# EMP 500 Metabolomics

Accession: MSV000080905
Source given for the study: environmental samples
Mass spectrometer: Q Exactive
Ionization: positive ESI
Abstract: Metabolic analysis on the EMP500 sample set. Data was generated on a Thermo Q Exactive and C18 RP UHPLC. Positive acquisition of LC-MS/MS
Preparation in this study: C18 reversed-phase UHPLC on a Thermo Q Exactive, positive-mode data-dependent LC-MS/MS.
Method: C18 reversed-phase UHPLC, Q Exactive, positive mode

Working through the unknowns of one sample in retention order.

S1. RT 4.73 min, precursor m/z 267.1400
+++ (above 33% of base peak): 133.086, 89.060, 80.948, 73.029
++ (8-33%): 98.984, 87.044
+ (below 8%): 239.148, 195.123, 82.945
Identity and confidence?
Low-mass fragments fit 89.060 C4H9O2+, 87.044 C4H7O2+, 73.029 C3H5O2+. Commonly read as 89.060 (polyethylene glycol unit), though other structures fit. No confident formula. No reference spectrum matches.

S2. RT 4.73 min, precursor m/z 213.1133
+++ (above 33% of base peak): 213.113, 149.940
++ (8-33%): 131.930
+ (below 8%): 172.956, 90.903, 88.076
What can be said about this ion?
Likely inorganic or metal-containing ion.

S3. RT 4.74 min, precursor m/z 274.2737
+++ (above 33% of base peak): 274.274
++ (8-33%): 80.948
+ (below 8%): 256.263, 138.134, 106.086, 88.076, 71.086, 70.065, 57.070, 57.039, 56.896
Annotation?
The ion is C16H36NO2+. Likely class: Fatty Acyls.
Fragment ions: 274.274 precursor; 256.263 C16H34NO+ (H2O lost); 71.086 C5H11+; 57.070 C4H9+

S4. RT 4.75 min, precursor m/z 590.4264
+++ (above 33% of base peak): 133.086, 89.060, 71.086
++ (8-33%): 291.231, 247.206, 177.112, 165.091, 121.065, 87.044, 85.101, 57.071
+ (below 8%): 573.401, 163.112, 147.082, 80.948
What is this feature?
[M+NH4]+ of C31H56O9; a weak lead is CCCCCCCCCc1ccc(OCCOCCOCCOCCOCCOCCOCCOCCO)cc1 or something close to it. Likely class: Phenol ethers.
Fragment ions: 573.401 C31H57O9+ (NH3 lost); 291.231 C19H31O2+; 247.206 C17H27O+; 165.091 C10H13O2+; 163.112 C11H15O+; 121.065 C8H9O+; 87.044 C4H7O2+; 85.101 C6H13+; 71.086 C5H11+; 57.071 C4H9+
Possible structures for C31H56O9 [M+NH4]+ (probability): CCCCCCCCCc1ccc(OCCOCCOCCOCCOCCOCCOCCOCCO)cc1, p=0.42; CCCCCCC(C)(C)c1ccc(OCCOCCOCCOCCOCCOCCOCCOCCO)cc1, p=0.07; CCC(C)CCC(CC)c1ccc(OCCOCCOCCOCCOCCOCCOCCOCCO)cc1, p=0.03; not listed, p=0.48

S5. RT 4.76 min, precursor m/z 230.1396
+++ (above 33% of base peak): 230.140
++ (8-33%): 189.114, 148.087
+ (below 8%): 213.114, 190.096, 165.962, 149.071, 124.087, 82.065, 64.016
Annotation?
Ion formula probably C12H16N5+.
Fragment ions: 230.140 precursor; 213.114 C12H13N4+ (NH3 lost); 189.114 C10H13N4+ (C2H3N lost); 148.087 C8H10N3+ (C4H6N2 lost); 124.087 C6H10N3+; 82.065 C5H8N+

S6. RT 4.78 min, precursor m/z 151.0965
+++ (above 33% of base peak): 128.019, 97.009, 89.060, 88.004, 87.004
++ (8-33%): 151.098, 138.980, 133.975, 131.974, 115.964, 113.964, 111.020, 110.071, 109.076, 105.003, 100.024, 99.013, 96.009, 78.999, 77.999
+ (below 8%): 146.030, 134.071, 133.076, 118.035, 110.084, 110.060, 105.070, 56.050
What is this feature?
The ion is C6H15O4+. Much of the strong signal is not assigned to this ion.

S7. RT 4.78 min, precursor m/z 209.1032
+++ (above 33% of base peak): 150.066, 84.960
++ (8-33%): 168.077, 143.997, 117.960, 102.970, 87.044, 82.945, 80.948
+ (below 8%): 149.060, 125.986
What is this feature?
Ion formula probably C9H13N4O2+. This ion alone may not settle the call.
Fragment ions: 168.077 C7H10N3O2+ (C2H3N lost); 150.066 C7H8N3O+ (C2H5NO lost); 87.044 C4H7O2+

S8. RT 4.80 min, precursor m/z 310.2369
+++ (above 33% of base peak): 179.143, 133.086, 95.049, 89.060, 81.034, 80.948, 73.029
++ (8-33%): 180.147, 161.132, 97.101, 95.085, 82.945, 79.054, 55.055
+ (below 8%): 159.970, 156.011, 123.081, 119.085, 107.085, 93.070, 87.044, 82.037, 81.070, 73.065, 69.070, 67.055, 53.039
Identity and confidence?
Ion formula probably C18H32NO3+.
Fragment ions: 179.143 C12H19O+; 161.132 C12H17+; 123.081 C8H11O+; 119.085 C9H11+; 107.085 C8H11+; 97.101 C7H13+; 95.085 C7H11+; 95.049 C6H7O+; 93.070 C7H9+; 87.044 C4H7O2+; 81.070 C6H9+; 81.034 C5H5O+; 79.054 C6H7+; 73.065 C4H9O+; 73.029 C3H5O2+; 69.070 C5H9+; 67.055 C5H7+; 55.055 C4H7+; 53.039 C4H5+

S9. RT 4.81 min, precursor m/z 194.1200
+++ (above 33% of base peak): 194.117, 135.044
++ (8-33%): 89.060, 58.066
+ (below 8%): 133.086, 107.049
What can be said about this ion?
Likely formula C11H15NO2 ([M+H]+, ion C11H16NO2+).
Fragment ions: 194.117 precursor; 135.044 C8H7O2+ (C3H9N lost); 107.049 C7H7O+ (C4H9NO lost); 58.066 C3H8N+
Possible structures for C11H15NO2 [M+H]+ (probability): Butyl 4-aminobenzoate, CCCCOC(=O)c1ccc(N)cc1, p=0.20; pentyl pyridine-4-carboxylate, CCCCCOC(=O)c1ccncc1, p=0.04; not listed, p=0.76

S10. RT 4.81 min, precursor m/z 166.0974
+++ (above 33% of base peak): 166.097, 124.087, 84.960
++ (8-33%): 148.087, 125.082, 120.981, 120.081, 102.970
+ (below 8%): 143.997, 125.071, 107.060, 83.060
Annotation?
Likely formula C8H11N3O ([M+H]+, ion C8H12N3O+).

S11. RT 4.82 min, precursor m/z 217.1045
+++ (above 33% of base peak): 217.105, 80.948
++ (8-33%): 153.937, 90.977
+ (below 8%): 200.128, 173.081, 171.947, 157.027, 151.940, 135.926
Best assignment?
Likely inorganic or metal-containing ion.

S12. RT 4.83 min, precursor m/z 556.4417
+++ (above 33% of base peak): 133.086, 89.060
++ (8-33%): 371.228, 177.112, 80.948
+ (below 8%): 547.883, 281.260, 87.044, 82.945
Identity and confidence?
[M+NH4]+ of C28H58O9; probably Octaethylene glycol monododecyl ether, CCCCCCCCCCCCOCCOCCOCCOCCOCCOCCOCCOCCO or a near isomer. Likely class: Organooxygen compounds.
Fragment ions: 371.228 C16H35O9+; 177.112 C8H17O4+; 133.086 C6H13O3+; 89.060 C4H9O2+; 87.044 C4H7O2+
Possible structures for C28H58O9 [M+NH4]+ (probability): Octaethylene glycol monododecyl ether, CCCCCCCCCCCCOCCOCCOCCOCCOCCOCCOCCOCCO, p=0.73; not listed, p=0.27

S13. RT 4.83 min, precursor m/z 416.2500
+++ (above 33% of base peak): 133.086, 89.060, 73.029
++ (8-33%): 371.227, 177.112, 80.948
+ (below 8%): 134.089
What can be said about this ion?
Likely formula C17H34O10 ([M+NH4]+, ion C17H38NO10+). Likely class: Carboxylic acids and derivatives.
Fragment ions: 371.227 C16H35O9+ (CH3NO lost); 177.112 C8H17O4+; 133.086 C6H13O3+; 89.060 C4H9O2+; 73.029 C3H5O2+
Possible structures for C17H34O10 [M+NH4]+ (probability): O=COCCOCCOCCOCCOCCOCCOCCOCCO (in silico), p=0.21; not listed, p=0.79

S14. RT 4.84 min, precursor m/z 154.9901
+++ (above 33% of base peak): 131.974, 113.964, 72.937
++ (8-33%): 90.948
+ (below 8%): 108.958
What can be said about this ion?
Likely inorganic or metal-containing ion.

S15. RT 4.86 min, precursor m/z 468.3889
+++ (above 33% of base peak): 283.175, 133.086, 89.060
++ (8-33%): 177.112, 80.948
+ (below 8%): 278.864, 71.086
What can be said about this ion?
Likely formula C24H50O7 ([M+NH4]+, ion C24H54NO7+). Likely class: Organooxygen compounds.
Fragment ions: 283.175 C12H27O7+; 71.086 C5H11+
Possible structures for C24H50O7 [M+NH4]+ (probability): Hexaethylene glycol monododecyl ether, CCCCCCCCCCCCOCCOCCOCCOCCOCCOCCO, p=0.15; CCCCCCCCCCC(C)OCCOCCOCCOCCOCCOCCO (in silico), p=0.05; CCCCCCCC(CCCC)OCCOCCOCCOCCOCCOCCO, p=0.04; not listed, p=0.76

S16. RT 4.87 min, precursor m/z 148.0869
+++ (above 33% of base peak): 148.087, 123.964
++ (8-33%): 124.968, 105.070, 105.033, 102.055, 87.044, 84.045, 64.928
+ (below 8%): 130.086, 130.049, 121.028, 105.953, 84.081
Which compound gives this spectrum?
Ion formula probably C8H10N3+. A better scan would help confirm this.

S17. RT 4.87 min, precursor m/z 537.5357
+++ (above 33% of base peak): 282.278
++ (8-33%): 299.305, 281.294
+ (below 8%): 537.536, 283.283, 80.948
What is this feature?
[M+H]+ of C34H68N2O2; a weak lead is N-[2-(hexadecanoylamino)ethyl]hexadecanamide, CCCCCCCCCCCCCCCC(=O)NCCNC(=O)CCCCCCCCCCCCCCC or something close to it. Likely class: Fatty Acyls.
Fragment ions: 537.536 precursor; 299.305 C18H39N2O+; 282.278 C18H36NO+; 281.294 C18H37N2+
Possible structures for C34H68N2O2 [M+H]+ (probability): N-[2-(hexadecanoylamino)ethyl]hexadecanamide, CCCCCCCCCCCCCCCC(=O)NCCNC(=O)CCCCCCCCCCCCCCC, p=0.67; not listed, p=0.33

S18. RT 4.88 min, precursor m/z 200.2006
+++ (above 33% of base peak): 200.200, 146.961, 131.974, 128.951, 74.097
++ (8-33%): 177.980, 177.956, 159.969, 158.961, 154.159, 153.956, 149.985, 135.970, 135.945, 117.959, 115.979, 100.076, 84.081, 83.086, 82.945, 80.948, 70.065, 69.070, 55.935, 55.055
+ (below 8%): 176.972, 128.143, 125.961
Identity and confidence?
Ion formula probably C12H26NO+. Much of the strong signal is not assigned to this ion.

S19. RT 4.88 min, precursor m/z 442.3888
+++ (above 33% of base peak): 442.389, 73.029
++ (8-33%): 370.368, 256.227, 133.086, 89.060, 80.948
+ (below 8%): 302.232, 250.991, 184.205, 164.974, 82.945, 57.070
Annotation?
Ion formula probably C26H52NO4+. A better scan would help confirm this.
Fragment ions: 442.389 precursor; 370.368 C23H48NO2+ (C3H4O2 lost); 302.232 C16H32NO4+; 256.227 C15H30NO2+; 184.205 C12H26N+; 73.029 C3H5O2+; 57.070 C4H9+
